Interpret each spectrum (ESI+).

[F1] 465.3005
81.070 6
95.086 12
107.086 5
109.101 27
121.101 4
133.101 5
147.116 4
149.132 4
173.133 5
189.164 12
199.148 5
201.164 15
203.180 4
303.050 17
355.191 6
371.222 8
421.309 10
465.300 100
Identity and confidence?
Tentative composition C30H41O4+. May be an in-source fragment. It comes off at 358 s.
Peak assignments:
  81.070 C6H9+
  95.086 C7H11+
  107.086 C8H11+
  109.101 C8H13+
  121.101 C9H13+
  133.101 C10H13+
  147.116 C11H15+
  149.132 C11H17+
  173.133 C13H17+
  189.164 C14H21+
  199.148 C15H19+
  201.164 C15H21+
  203.180 C15H23+
  355.191 C22H27O4+ loss of C8H14
  371.222 C23H31O4+ loss of C7H10
  421.309 C29H41O2+ loss of CO2
  465.300 C30H41O4+ precursor

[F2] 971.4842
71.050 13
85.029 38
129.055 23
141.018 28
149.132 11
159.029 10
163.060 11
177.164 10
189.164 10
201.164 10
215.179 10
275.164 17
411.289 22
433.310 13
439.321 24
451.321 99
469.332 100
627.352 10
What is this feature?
[M+H]+ of C48H74O20; a weak lead is CC1OC(OC2C(OC3C(OC4CCC5(C)C(CCC6(C)C5CC=C5C7CC(C)(C(=O)O)CC(=O)C7(C)CCC56C)C4(C)CO)OC(C(=O)O)C(O)C3O)OC(CO)C(O)C2O)C(O)C(O)C1O or something close to it. It comes off at 364 s.
Peak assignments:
  71.050 C4H7O+
  85.029 C4H5O2+
  129.055 C6H9O3+
  141.018 C6H5O4+
  149.132 C11H17+
  159.029 C6H7O5+
  163.060 C6H11O5+
  177.164 C13H21+
  189.164 C14H21+
  201.164 C15H21+
  215.179 C16H23+
  275.164 C17H23O3+
  411.289 C27H39O3+
  433.310 C30H41O2+
  439.321 C29H43O3+
  451.321 C30H43O3+
  469.332 C30H45O4+
  627.352 C36H51O9+

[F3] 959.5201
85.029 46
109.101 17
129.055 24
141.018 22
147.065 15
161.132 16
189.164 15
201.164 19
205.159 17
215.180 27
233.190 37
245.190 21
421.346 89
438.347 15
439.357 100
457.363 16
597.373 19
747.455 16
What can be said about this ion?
[M+H]+ of C48H78O19; a weak lead is soyasaponin A3, CC1OC(OC2C(OC3C(OC4CCC5(C)C(CCC6(C)C5CC=C5C7CC(C)(C)C(O)C(O)C7(C)CCC56C)C4(C)CO)OC(C(=O)O)C(O)C3O)OC(CO)C(O)C2O)C(O)C(O)C1O or something close to it. It comes off at 364 s.
Candidates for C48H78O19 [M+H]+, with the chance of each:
  CC1OC(OC2C(OC3C(OC4CCC5(C)C(CCC6(C)C5CC=C5C7CC(C)(CO)CC(O)C7(C)CCC56C)C4(C)CO)OC(C(=O)O)C(O)C3O)OC(CO)C(O)C2O)C(O)C(O)C1O (20%)
  soyasaponin A3, CC1OC(OC2C(OC3C(OC4CCC5(C)C(CCC6(C)C5CC=C5C7CC(C)(C)C(O)C(O)C7(C)CCC56C)C4(C)CO)OC(C(=O)O)C(O)C3O)OC(CO)C(O)C2O)C(O)C(O)C1O (10%)
  none of these (70%)
Peak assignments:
  85.029 C4H5O2+
  109.101 C8H13+
  129.055 C6H9O3+
  141.018 C6H5O4+
  147.065 C6H11O4+
  161.132 C12H17+
  189.164 C14H21+
  201.164 C15H21+
  205.159 C14H21O+
  215.180 C16H23+
  233.190 C16H25O+
  245.190 C17H25O+
  421.346 C30H45O+
  439.357 C30H47O2+
  747.455 C38H67O14+

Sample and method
Sample origin: Dalea mollis
Acquired on: Orbitrap Fusion
Setting: botanical garden, adult live plants
Title: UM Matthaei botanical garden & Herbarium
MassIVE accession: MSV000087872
